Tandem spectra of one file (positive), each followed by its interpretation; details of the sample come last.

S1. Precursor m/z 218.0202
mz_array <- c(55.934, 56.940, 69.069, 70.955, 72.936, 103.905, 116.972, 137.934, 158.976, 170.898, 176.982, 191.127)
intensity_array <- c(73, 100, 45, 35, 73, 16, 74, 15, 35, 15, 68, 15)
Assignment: Likely inorganic or metal-containing ion. Retention 1280 s. Collision energy 20.

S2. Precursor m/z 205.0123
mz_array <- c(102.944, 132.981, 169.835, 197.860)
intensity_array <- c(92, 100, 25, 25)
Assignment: Likely inorganic or metal-containing ion. Retention 1280 s. Collision energy 20.

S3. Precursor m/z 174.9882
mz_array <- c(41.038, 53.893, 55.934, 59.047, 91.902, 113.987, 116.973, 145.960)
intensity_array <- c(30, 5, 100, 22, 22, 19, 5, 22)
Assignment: Likely inorganic or metal-containing ion. Retention 1281 s. Collision energy 20.

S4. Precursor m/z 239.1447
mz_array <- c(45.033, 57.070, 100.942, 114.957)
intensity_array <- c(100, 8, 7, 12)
ion <- c("C2H5O+", "C4H9+", NA, NA)
Assignment: [M+H]+ of C10H22O6, probably pentaethylene glycol, OCCOCCOCCOCCOCCO. Likely class: Organooxygen compounds. This scan alone may not settle the call. Retention 1281 s. Collision energy 20.
Possible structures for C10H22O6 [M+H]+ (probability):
  pentaethylene glycol, OCCOCCOCCOCCOCCO, p=74%
  none of these, p=26%

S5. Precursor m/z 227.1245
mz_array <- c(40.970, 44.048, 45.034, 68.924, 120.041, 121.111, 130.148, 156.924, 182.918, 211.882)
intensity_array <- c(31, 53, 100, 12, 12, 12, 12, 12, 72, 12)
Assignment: Ion formula probably C12H19O4+. This scan alone may not settle the call. Much of the strong signal is not assigned to this ion. Retention 1281 s. Collision energy 20.

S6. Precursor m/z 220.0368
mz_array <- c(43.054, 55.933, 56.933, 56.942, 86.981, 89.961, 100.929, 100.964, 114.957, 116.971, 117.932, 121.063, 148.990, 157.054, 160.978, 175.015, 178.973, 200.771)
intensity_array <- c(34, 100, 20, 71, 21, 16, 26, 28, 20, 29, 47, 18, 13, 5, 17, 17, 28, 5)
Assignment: Likely inorganic or metal-containing ion. The spectrum may be mixed. Retention 1281 s. Collision energy 20.

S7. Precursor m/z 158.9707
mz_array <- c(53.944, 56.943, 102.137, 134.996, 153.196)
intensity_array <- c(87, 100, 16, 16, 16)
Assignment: Likely inorganic or metal-containing ion. Retention 1281 s. Collision energy 20.

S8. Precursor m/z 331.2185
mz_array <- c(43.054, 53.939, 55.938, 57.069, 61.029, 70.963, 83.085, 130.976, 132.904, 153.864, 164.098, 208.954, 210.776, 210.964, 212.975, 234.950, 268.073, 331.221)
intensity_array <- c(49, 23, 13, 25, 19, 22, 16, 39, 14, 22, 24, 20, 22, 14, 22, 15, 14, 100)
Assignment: By mass alone: 83.085 C6H11+, 61.029 C2H5O2+, 57.069 C4H9+, 43.054 C3H7+. Formula: undetermined. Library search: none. Retention 1281 s. Collision energy 20.

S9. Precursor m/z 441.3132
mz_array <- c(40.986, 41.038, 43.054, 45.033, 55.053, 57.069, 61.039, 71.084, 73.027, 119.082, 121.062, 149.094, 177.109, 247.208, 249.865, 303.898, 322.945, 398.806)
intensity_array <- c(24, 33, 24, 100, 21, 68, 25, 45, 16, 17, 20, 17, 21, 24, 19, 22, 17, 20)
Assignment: By mass alone: 73.027 C3H5O2+, 71.084 C5H11+, 57.069 C4H9+, 55.053 C4H7+, 45.033 C2H5O+, 43.054 C3H7+, 41.038 C3H5+. Formula: undetermined. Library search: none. Retention 1281 s. Collision energy 20.

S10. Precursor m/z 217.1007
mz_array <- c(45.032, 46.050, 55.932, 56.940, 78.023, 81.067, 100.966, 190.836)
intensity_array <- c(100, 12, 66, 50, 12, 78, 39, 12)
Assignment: Likely inorganic or metal-containing ion. This scan alone may not settle the call. Retention 1281 s. Collision energy 20.

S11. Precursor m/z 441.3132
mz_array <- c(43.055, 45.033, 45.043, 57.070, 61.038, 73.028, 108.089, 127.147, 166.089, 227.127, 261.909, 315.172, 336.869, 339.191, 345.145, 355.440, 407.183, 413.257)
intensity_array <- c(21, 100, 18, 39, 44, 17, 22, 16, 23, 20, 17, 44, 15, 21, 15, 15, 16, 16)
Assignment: By mass alone: 127.147 C9H19+, 73.028 C3H5O2+, 57.070 C4H9+, 45.033 C2H5O+, 43.055 C3H7+. Formula: undetermined. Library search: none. Retention 1282 s. Collision energy 20.

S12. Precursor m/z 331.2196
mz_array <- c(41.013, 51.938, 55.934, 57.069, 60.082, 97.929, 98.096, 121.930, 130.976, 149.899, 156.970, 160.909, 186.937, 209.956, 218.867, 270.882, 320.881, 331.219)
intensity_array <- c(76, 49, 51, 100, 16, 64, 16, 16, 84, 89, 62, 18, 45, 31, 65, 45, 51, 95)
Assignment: By mass alone: 98.096 C6H12N+, 60.082 C3H10N+, 57.069 C4H9+. Formula: undetermined. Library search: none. Retention 1282 s. Collision energy 20.

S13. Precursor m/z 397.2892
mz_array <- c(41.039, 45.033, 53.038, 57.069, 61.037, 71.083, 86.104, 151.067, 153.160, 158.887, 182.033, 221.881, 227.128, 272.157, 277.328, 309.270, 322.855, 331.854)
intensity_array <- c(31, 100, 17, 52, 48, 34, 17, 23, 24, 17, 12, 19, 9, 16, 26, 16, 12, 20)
ion <- c("C3H5+", "C2H5O+", "C4H5+", "C4H9+", NA, "C5H11+", NA, NA, NA, NA, NA, NA, "C12H19O4+", NA, NA, NA, NA, NA)
Assignment: Ion formula probably C23H41O5+. This scan alone may not settle the call. Retention 1282 s. Collision energy 20.
Possible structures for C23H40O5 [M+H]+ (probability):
  nonoxynol 4, CCCCCCCCCc1ccc(OCCOCCOCCOCCO)cc1, p=11%
  CC(C)CCCCCCc1ccc(OCCOCCOCCOCCO)cc1, p=4%
  none of these, p=85%

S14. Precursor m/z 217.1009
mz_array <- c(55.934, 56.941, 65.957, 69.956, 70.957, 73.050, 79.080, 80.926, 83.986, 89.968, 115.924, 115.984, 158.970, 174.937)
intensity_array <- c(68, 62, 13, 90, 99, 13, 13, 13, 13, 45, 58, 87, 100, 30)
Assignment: Likely inorganic or metal-containing ion. This scan alone may not settle the call. Retention 1282 s. Collision energy 20.

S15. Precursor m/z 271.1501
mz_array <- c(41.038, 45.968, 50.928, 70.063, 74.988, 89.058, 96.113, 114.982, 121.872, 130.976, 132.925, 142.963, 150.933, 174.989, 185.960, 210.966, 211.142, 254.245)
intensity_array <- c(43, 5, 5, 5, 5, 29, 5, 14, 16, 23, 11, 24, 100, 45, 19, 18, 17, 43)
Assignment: By mass alone: 89.058 C4H9O2+, 41.038 C3H5+. Formula: undetermined. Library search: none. Retention 1282 s. Collision energy 20.

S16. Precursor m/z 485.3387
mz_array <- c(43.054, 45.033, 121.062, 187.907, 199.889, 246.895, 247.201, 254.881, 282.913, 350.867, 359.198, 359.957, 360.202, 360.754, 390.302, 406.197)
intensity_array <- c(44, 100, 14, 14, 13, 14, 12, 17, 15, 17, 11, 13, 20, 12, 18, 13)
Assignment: By mass alone: 45.033 C2H5O+, 43.054 C3H7+. Formula candidates: C26H49N2O4S+ (score 0.13, explains 46%). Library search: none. Retention 1282 s. Collision energy 20.

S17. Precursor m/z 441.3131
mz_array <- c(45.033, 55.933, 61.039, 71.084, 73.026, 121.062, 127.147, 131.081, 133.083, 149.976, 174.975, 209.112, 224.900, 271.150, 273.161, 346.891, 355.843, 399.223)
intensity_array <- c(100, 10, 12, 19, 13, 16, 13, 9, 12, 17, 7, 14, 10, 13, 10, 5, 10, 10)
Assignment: By mass alone: 127.147 C9H19+, 71.084 C5H11+, 45.033 C2H5O+. Formula: undetermined. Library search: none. Retention 1283 s. Collision energy 20.

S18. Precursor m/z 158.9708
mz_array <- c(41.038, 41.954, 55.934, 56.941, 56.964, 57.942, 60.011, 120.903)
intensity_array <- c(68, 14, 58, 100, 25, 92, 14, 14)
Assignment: Likely inorganic or metal-containing ion. Retention 1283 s. Collision energy 20.

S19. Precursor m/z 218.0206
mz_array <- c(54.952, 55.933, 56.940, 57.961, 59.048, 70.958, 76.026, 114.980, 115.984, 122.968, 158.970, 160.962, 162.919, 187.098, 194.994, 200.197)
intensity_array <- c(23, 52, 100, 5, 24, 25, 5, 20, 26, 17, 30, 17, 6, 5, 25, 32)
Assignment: Likely inorganic or metal-containing ion. Retention 1283 s. Collision energy 20.

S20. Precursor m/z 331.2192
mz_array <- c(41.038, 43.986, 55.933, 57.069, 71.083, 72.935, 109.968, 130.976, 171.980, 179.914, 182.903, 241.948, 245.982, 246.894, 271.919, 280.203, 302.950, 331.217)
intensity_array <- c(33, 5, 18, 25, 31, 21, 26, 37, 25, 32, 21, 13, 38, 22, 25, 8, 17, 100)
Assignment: By mass alone: 71.083 C5H11+, 57.069 C4H9+, 41.038 C3H5+. Formula: undetermined. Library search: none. Retention 1283 s. Collision energy 20.

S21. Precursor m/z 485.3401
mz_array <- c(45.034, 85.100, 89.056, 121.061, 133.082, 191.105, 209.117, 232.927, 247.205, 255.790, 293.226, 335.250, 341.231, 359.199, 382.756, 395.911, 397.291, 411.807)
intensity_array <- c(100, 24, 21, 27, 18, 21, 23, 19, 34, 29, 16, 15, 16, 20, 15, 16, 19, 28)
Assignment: By mass alone: 85.100 C6H13+, 45.034 C2H5O+. Formula: undetermined. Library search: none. Retention 1283 s. Collision energy 20.

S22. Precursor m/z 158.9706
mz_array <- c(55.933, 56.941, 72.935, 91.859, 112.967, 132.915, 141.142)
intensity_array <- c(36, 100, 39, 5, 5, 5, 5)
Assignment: Likely inorganic or metal-containing ion. This scan alone may not settle the call. Retention 1283 s. Collision energy 20.

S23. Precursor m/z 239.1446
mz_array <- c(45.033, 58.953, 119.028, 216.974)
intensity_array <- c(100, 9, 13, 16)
ion <- c("C2H5O+", NA, NA, NA)
Assignment: [M+H]+ of C10H22O6, probably pentaethylene glycol, OCCOCCOCCOCCOCCO. Likely class: Organooxygen compounds. This scan alone may not settle the call. Retention 1283 s. Collision energy 20.
Possible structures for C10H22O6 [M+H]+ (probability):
  pentaethylene glycol, OCCOCCOCCOCCOCCO, p=75%
  none of these, p=25%

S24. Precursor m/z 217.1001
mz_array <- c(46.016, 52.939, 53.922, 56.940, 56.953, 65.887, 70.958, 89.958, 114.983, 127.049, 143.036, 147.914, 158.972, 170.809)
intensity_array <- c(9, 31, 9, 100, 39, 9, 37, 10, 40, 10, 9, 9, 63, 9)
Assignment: Likely inorganic or metal-containing ion. This scan alone may not settle the call. Retention 1283 s. Collision energy 20.

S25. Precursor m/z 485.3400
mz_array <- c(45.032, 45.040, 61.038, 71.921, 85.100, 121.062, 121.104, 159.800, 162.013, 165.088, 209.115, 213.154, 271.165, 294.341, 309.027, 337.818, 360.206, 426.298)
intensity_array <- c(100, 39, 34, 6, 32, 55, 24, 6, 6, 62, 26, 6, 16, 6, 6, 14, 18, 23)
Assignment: By mass alone: 85.100 C6H13+, 45.032 C2H5O+. Formula: undetermined. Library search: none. Retention 1284 s. Collision energy 20.

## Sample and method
Organism or sample type: Homo sapiens
Mass spectrometer: Bruker TIMS tof MS
Preparation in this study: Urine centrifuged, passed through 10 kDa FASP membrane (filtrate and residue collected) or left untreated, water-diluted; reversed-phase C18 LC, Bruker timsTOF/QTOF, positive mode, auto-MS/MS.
Material: urine
Extract: untreated raw urine
This injection: chromatography: Reversed phase; Bruker Intensity Solo 1.8 C18-2 (2.1 × 100 mm 1.8 μm 90 Å); factor: Metabolite peak Area
Dataset: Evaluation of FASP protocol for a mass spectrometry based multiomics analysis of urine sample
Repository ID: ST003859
